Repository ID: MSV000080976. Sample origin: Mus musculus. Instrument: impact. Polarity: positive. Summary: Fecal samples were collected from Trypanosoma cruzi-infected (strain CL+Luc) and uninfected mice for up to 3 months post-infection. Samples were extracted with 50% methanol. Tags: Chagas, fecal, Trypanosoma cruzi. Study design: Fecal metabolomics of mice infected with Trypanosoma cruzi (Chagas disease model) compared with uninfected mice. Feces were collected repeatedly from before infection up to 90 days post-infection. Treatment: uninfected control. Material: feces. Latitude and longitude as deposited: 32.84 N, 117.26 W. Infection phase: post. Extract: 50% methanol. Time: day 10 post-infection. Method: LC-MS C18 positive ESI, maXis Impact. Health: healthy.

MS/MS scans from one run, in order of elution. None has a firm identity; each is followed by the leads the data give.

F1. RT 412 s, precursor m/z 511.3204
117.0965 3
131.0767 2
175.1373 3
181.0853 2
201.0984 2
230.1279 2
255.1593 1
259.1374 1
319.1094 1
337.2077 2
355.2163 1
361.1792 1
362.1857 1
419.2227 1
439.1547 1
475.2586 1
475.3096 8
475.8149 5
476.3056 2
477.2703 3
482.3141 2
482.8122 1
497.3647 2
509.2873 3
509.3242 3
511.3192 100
Tentative composition C26H49NaO6P+. Another ion of the same compound would help confirm this.

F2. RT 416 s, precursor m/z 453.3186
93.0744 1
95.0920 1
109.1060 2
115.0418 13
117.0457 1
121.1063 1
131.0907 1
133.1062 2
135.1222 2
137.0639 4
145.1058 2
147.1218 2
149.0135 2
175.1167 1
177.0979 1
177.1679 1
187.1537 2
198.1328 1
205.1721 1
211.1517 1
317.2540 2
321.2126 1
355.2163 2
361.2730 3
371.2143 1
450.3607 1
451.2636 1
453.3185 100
Ion formula C24H46NaO6+; adduct and structure open. This scan alone may not settle the call.

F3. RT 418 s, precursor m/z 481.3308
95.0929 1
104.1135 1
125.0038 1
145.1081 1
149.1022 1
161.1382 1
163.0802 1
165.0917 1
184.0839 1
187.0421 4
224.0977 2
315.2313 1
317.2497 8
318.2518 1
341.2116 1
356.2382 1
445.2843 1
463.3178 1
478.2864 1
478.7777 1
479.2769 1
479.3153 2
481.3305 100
Mass differences fit H2O to 463.3178. Fragments with one fitting formula: 145.1081 C5H13N4O+. No formula scored well. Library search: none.

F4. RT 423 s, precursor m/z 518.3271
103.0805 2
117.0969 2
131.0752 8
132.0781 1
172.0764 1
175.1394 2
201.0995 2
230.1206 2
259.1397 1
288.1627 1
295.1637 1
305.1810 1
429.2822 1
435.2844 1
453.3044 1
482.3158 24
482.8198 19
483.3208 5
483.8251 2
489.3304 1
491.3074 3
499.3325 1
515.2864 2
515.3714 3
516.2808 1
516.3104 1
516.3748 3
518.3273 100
Tentative composition C26H49NO7P+. This scan alone may not settle the call.

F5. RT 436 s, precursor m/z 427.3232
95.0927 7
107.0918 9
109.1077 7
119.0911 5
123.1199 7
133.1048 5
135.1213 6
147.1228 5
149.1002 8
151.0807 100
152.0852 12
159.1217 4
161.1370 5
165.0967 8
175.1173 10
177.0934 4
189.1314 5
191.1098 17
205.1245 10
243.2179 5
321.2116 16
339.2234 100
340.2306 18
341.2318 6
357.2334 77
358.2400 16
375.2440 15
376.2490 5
Tentative composition C28H43O3+. Some main peaks are unassigned, so the spectrum may be mixed.

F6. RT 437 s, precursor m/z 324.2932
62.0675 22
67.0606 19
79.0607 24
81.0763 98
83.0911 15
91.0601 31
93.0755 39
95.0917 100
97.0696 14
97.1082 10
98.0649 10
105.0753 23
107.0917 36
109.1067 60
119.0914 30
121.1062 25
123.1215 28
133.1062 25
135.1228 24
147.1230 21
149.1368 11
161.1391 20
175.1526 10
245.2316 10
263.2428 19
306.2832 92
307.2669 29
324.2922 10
Ion formula C20H38NO2+; adduct and structure open. This scan alone may not settle the call. Some main peaks are unassigned, so the spectrum may be mixed.

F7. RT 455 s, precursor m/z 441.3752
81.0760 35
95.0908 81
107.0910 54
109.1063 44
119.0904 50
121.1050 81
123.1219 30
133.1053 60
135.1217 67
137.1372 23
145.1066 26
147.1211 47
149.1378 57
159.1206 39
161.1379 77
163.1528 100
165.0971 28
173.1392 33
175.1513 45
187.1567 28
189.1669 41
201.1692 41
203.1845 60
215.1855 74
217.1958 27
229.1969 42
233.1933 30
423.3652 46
Ion formula C30H49O2+; adduct and structure open. This scan alone may not settle the call. Some main peaks are unassigned, so the spectrum may be mixed.

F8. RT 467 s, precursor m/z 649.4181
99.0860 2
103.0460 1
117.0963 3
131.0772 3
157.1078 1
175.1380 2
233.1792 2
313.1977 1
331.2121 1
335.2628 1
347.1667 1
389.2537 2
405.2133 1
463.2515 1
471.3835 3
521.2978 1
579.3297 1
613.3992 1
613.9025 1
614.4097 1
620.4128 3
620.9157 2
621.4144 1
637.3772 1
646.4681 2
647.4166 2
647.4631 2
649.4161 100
Mass differences fit 2 H2O to 613.3992. No formula scored well. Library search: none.

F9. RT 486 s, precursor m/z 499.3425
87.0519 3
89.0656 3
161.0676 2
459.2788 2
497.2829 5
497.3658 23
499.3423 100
Tentative composition C29H48NaO5+. This scan alone may not settle the call.

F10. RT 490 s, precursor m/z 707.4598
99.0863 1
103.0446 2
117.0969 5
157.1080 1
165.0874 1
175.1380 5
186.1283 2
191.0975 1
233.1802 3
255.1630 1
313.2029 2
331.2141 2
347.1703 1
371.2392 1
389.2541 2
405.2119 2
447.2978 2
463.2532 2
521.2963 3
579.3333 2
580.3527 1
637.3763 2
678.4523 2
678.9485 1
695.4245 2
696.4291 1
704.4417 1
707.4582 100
Tentative composition C34H68NaO13+. This scan alone may not settle the call.

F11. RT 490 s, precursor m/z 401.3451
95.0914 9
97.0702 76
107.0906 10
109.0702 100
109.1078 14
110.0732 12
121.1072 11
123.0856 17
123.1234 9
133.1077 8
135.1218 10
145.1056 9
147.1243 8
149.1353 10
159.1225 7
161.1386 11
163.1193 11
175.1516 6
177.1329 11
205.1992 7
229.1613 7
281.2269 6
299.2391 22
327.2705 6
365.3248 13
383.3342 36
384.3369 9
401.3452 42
C27H45O2+; most likely C27H44O2 as [M+H]+. No structure assigned. Some main peaks are unassigned, so the spectrum may be mixed.

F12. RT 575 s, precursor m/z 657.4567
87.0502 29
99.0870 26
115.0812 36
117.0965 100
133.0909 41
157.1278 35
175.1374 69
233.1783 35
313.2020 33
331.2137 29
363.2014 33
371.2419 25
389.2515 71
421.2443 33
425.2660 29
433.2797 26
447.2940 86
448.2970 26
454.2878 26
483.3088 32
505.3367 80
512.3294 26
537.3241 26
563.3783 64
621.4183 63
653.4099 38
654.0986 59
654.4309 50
Tentative composition C34H66NaO10+. This spectrum alone may not be enough to confirm it.

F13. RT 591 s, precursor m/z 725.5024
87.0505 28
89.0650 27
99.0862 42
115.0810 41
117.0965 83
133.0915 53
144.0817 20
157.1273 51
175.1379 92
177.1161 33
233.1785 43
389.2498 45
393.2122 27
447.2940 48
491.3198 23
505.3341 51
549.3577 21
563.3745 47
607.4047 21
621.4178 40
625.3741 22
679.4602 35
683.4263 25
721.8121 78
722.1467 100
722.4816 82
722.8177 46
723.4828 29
Mass differences fit C2H6O to 679.4602. Fragments with one fitting formula: 144.0817 C10H10N+. No formula scored well. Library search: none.

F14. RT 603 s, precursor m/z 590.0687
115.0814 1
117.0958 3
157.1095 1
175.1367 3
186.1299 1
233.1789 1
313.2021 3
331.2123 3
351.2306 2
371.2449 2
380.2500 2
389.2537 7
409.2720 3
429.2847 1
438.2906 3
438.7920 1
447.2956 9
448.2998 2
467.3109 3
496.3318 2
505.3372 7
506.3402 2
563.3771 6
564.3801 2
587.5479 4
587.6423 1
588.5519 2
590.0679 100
Likely inorganic or metal-containing ion. This scan alone may not settle the call. (p = 0.78)

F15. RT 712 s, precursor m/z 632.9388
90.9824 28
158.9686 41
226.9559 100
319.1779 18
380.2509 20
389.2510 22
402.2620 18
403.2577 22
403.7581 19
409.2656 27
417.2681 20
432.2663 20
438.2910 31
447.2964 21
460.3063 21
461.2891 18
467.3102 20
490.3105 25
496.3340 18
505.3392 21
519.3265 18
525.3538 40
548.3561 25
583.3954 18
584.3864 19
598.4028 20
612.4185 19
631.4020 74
Likely inorganic or metal-containing ion. This scan alone may not settle the call. (p = 0.76)

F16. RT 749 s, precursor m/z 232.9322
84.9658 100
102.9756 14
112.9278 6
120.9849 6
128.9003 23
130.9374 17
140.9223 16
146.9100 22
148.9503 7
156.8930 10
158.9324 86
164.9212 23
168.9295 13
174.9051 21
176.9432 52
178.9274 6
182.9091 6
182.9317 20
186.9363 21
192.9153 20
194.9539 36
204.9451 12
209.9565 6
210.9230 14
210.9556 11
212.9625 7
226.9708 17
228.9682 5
Likely inorganic or metal-containing ion. (p = 0.80)
